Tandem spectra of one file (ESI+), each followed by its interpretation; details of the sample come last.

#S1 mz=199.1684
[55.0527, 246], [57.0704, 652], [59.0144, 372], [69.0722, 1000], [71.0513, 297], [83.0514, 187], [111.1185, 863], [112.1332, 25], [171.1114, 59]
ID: Ion formula C12H23O2+; adduct and structure open. (p = 1.00). It comes off at 25.1 min.
Structure candidates for C12H24O3 [M+H-H2O]+, most likely first: CC(C)C(=O)OCC(C)(C)C(O)C(C)C, p=15% | not listed, p=85%
Peaks: 111.1185: C8H15+ (loss of C4H8O2) | 59.0144: C2H3O2+ | 57.0704: C4H9+ | 55.0527: C4H7+

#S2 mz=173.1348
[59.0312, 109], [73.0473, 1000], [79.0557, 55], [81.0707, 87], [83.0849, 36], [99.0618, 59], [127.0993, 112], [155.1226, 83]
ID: Reads as siloxane background ion. (p = 0.95). It comes off at 26.0 min.

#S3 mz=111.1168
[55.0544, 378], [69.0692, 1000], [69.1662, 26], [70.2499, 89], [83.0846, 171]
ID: Ion formula C8H15+; adduct and structure open. (p = 1.00). It comes off at 25.1 min.
Peaks: 83.0846: C6H11+ (loss of C2H4) | 69.0692: C5H9+ (loss of C3H6) | 55.0544: C4H7+ (loss of C4H8)

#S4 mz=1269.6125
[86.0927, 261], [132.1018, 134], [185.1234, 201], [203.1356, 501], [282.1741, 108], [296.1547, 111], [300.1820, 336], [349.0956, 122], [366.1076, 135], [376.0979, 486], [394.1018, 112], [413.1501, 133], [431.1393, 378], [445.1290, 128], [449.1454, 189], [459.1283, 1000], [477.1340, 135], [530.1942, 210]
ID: C62H85N12O17+; most likely C62H84N12O17 as [M+H]+. No structure assigned. (p = 0.86). It comes off at 26.8 min.
Structure candidates for C62H84N12O17 [M+H]+, most likely first: Actinomycin X2, Cc1c2oc3c(C)ccc(C(=O)NC4C(=O)NC(C(C)C)C(=O)N5CCCC5C(=O)N(C)CC(=O)N(C)C(C(C)C)C(=O)OC4C)c3nc-2c(C(=O)NC2C(=O)NC(C(C)C)C(=O)N3CC(=O)CC3C(=O)N(C)CC(=O)N(C)C(C(C)C)C(=O)OC2C)c(N)c1=O, p=36% | Actinomycin Z4, Cc1c2oc3c(C)ccc(C(=O)NC4C(=O)NC(C(C)C)C(=O)N5C(C)CCC5C(=O)N(C)CC(=O)N(C)C(C(C)C)C(=O)OC4C)c3nc-2c(C(=O)NC2C(=O)NC(C(C)C)C(=O)N3C(C)C(=O)CC3C(=O)N(C)CC(=O)N(C)C(C)C(=O)OC2C)c(N)c1=O, p=6% | not listed, p=58%
Peaks: 132.1018: C6H14NO2+

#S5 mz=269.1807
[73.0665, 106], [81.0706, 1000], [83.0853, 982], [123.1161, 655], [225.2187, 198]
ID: Fragments with one fitting formula: 83.0853 C6H11+, 81.0706 C6H9+. It comes off at 26.7 min.

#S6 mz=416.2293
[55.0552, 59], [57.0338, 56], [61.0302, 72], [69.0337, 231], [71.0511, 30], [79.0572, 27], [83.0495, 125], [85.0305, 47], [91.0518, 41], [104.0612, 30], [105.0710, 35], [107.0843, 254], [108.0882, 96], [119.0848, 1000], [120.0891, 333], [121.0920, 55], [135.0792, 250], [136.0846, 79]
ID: Fragments with one fitting formula: 61.0302 C2H5O2+, 57.0338 C3H5O+, 55.0552 C4H7+. It comes off at 25.5 min.

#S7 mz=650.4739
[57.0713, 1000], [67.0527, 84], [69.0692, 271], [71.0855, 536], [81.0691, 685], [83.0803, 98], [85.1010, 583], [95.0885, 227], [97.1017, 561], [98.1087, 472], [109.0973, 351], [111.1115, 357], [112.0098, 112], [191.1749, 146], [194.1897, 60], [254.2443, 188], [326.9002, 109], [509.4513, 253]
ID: Ion formula probably C34H69NO8P+. (p = 0.74). It comes off at 26.2 min.
Peaks: 194.1897: C13H24N+ | 97.1017: C7H13+ | 85.1010: C6H13+ | 81.0691: C6H9+ | 71.0855: C5H11+ | 69.0692: C5H9+ | 67.0527: C5H7+ | 57.0713: C4H9+

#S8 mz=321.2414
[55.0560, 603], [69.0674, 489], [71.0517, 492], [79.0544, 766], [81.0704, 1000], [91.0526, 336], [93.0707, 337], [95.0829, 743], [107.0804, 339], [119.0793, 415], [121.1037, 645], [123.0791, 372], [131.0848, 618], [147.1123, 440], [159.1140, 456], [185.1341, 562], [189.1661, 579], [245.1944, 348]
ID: Ion formula C20H33O3+; adduct and structure open. Much of the strong signal is not assigned to this ion. It comes off at 26.8 min.

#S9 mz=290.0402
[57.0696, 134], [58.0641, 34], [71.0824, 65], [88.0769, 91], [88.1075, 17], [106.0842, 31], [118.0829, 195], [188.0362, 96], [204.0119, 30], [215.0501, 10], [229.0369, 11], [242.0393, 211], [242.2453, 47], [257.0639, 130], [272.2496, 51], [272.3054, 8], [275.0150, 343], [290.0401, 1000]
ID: Fragments with one fitting formula: 88.0769 C4H10NO+, 58.0641 C3H8N+, 57.0696 C4H9+. It comes off at 26.1 min.

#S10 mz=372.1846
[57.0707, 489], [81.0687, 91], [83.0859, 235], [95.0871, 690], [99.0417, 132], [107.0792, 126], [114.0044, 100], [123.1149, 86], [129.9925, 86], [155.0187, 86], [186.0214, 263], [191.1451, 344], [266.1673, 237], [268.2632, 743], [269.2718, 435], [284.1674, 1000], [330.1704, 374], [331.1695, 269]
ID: Losses from the precursor: C2H2O to 330.1704. Fragments with one fitting formula: 95.0871 C7H11+, 83.0859 C6H11+, 57.0707 C4H9+. It comes off at 25.9 min.

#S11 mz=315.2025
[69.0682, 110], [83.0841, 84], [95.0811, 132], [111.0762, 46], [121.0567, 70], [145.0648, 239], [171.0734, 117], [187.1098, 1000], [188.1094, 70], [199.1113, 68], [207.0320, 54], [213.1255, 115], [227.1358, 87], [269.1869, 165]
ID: Fragments with one fitting formula: 83.0841 C6H11+, 69.0682 C5H9+. It comes off at 26.4 min.

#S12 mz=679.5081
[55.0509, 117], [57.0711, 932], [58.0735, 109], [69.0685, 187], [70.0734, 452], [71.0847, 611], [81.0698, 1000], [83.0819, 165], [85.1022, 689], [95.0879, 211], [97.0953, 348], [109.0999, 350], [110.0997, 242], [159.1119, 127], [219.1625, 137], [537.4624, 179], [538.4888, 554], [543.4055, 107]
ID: [M+H]+ of PE 31:0, C36H72NO8P. What was isolated is the M+1 isotope of that ion. (p = 0.91). It comes off at 26.2 min.

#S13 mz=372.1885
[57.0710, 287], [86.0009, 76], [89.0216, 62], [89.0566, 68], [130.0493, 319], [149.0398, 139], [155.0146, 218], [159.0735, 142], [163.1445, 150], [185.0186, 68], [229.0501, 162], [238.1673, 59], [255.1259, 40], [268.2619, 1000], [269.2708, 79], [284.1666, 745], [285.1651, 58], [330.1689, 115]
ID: Fragments with one fitting formula: 89.0216 C3H5O3+, 57.0710 C4H9+. It comes off at 25.8 min.

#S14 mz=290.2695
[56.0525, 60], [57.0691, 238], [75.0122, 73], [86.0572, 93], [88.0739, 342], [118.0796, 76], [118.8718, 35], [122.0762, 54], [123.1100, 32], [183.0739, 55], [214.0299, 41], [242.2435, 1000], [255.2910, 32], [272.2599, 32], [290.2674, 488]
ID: Ion formula probably C16H36NO3+. A better scan would help confirm this. It comes off at 25.8 min.

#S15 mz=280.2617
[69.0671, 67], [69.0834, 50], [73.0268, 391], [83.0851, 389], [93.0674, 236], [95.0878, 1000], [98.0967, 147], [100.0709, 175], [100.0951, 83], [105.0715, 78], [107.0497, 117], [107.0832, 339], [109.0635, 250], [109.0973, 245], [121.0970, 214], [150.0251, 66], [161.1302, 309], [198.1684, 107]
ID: Ion formula probably C18H34NO+. Much of the strong signal is not assigned to this ion. It comes off at 26.3 min.

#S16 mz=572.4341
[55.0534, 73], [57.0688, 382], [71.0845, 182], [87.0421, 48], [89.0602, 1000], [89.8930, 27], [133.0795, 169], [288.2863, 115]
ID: Tentatively CCCCCCCCCCOCCOCCOCCOCCOCCOCCOCCOCCOCCO or a related isomer (C28H58O10, [M+NH4]+). Class: Organooxygen compounds. (p = 0.55). It comes off at 26.6 min.
Structure candidates for C28H58O10 [M+NH4]+, most likely first: CCCCCCCCCCOCCOCCOCCOCCOCCOCCOCCOCCOCCO, p=55% | not listed, p=45%
Peaks: 288.2863: C17H38NO2+ | 89.0602: C4H9O2+ | 87.0421: C4H7O2+ | 71.0845: C5H11+ | 57.0688: C4H9+ | 55.0534: C4H7+

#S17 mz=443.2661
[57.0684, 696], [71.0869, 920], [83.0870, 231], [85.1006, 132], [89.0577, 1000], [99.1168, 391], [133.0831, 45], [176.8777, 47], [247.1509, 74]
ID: Fragments with one fitting formula: 99.1168 C7H15+, 89.0577 C4H9O2+, 85.1006 C6H13+, 83.0870 C6H11+, 71.0869 C5H11+, 57.0684 C4H9+. Possible markers: 89.0577 (polyethylene glycol unit). Tentative formulas, best first: C23H39O8+, score 0.30. It comes off at 26.0 min.

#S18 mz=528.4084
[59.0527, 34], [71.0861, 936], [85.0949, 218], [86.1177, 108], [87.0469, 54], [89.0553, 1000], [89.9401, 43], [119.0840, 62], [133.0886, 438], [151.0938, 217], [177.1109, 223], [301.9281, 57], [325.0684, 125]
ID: Ion formula C26H58NO9+; adduct and structure open. A better scan would help confirm this. Much of the strong signal is not assigned to this ion. It comes off at 26.7 min.

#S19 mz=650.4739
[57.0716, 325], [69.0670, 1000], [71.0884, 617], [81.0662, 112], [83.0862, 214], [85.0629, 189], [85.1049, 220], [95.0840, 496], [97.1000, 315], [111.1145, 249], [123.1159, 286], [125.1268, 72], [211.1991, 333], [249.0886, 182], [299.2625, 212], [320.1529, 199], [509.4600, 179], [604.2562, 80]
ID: Ion formula C34H69NO8P+; adduct and structure open. Class: Glycerophospholipids. (p = 0.96). It comes off at 26.7 min.
Peaks: 509.4600: C32H61O4+ | 123.1159: C9H15+ | 97.1000: C7H13+ | 95.0840: C7H11+ | 85.0629: C5H9O+ | 83.0862: C6H11+ | 57.0716: C4H9+

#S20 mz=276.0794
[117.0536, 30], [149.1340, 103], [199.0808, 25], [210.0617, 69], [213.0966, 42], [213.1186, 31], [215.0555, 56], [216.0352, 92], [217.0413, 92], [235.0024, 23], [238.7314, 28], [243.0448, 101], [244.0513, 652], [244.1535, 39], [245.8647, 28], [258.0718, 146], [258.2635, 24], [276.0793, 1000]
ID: Tentatively Collismycin A, COc1cc(-c2ccccn2)nc(C=NO)c1SC (C13H13N3O2S, [M+H]+). (p = 0.67). It comes off at 25.7 min.
Structure candidates for C13H13N3O2S [M+H]+, most likely first: Collismycin A, COc1cc(-c2ccccn2)nc(C=NO)c1SC, p=67% | not listed, p=33%
Peaks: 276.0793: C13H14N3O2S+ (precursor) | 258.0718: C13H12N3OS+ (loss of H2O) | 244.0513: C12H10N3OS+ (loss of CH4O) | 217.0413: C11H9N2OS+ (loss of C2H5NO)

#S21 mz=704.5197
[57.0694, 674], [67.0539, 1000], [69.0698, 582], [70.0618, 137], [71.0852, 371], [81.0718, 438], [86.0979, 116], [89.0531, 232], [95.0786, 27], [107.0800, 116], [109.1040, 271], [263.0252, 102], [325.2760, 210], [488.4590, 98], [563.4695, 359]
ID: Ion formula probably C38H75NO8P+. (p = 0.74). It comes off at 26.7 min.
Peaks: 563.4695: C35H63O5+ | 86.0979: C5H12N+ | 71.0852: C5H11+ | 69.0698: C5H9+ | 67.0539: C5H7+ | 57.0694: C4H9+

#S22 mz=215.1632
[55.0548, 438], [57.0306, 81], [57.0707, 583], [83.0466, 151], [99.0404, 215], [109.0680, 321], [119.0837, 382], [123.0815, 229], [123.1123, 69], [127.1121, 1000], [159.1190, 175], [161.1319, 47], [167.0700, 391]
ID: Ion formula C12H23O3+; adduct and structure open. A better scan would help confirm this. (p = 0.94). It comes off at 25.4 min.
Peaks: 161.1319: C12H17+ (loss of 3 H2O) | 127.1121: C8H15O+ (loss of C4H8O2) | 119.0837: C9H11+ (loss of C3H12O3) | 57.0707: C4H9+ | 55.0548: C4H7+

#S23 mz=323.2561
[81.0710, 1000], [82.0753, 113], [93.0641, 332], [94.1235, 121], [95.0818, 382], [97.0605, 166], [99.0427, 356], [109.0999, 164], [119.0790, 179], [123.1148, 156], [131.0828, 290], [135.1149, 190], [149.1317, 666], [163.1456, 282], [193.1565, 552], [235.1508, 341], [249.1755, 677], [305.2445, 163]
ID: Ion formula probably C20H35O3+. A better scan would help confirm this. (p = 0.90). It comes off at 26.6 min.
Peaks: 305.2445: C20H33O2+ (loss of H2O) | 193.1565: C13H21O+ | 149.1317: C11H17+ | 135.1149: C10H15+ | 123.1148: C9H15+ | 109.0999: C8H13+ | 99.0427: C5H7O2+ | 81.0710: C6H9+

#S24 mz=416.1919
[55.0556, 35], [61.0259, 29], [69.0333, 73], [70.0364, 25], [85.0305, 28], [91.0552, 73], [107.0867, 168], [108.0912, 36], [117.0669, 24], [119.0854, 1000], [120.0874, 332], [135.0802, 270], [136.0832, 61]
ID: Fragments with one fitting formula: 107.0867 C8H11+. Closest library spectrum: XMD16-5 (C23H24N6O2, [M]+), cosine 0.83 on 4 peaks; too weak to name it. It comes off at 25.5 min.

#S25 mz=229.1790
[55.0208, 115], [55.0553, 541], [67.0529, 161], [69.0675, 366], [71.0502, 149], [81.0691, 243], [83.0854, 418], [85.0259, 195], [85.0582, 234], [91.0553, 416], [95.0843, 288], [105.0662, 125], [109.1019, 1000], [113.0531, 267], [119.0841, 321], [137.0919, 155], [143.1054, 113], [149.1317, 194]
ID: Ion formula probably C13H25O3+. (p = 0.80). It comes off at 26.0 min.
Peaks: 149.1317: C11H17+ (loss of C2H8O3) | 143.1054: C8H15O2+ (loss of C5H10O) | 119.0841: C9H11+ | 109.1019: C8H13+ | 95.0843: C7H11+ | 91.0553: C7H7+ | 83.0854: C6H11+ | 81.0691: C6H9+ | 71.0502: C4H7O+ | 67.0529: C5H7+ | 55.0553: C4H7+

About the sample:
Source: Streptomyces sp.
Acquired on: 6530A Q-TOF LC/MS
Study design: Extracts of environmental Streptomyces and Nocardia actinobacterial isolates from Mexico were profiled by LC-MS/MS for natural products discovery. The design is a survey of isolates without treatment groups.
Latitude and longitude as deposited: 26.59 N, 102.03 W
Study: Mexican Actinobacterial Isolates
Accession: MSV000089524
